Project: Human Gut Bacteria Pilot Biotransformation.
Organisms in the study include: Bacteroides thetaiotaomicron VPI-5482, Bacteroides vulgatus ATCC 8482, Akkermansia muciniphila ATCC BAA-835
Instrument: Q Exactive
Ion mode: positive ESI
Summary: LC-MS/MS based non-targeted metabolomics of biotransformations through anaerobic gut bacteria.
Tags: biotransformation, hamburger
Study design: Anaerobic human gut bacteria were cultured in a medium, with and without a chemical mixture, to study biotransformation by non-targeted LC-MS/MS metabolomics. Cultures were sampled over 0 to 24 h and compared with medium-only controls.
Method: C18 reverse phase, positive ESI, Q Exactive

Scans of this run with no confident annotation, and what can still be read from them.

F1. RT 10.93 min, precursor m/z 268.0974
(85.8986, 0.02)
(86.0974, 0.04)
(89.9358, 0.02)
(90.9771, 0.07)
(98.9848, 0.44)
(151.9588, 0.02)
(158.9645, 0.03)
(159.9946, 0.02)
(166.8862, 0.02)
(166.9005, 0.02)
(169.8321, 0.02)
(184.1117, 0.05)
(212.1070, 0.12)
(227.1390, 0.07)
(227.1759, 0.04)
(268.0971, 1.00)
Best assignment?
Tentative composition C16H14NO3+. A better scan would help confirm this.

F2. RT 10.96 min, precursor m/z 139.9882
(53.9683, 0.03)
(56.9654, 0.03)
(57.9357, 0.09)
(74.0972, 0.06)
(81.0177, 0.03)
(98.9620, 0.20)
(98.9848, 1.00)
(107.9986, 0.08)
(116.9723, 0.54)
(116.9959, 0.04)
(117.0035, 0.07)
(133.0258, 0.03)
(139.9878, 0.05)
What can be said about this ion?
Likely inorganic or metal-containing ion.

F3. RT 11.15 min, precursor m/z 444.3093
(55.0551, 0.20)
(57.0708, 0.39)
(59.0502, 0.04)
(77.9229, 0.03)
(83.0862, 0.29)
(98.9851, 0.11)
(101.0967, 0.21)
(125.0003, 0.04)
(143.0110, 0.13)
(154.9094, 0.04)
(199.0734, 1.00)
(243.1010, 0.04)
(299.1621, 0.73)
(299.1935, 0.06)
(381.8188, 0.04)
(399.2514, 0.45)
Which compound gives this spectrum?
Mass differences fit C2H7N to 399.2514. Fragment formulas: 399.2514 C18H40O7P+, 299.1621 C12H28O6P+, 199.0734 C6H16O5P+, 101.0967 C6H13O+, 83.0862 C6H11+, 57.0708 C4H9+. Likely formula C20H43O7P ([M+NH4]+, ion C20H47NO7P+). Likely class: Organic phosphoric acids and derivatives.
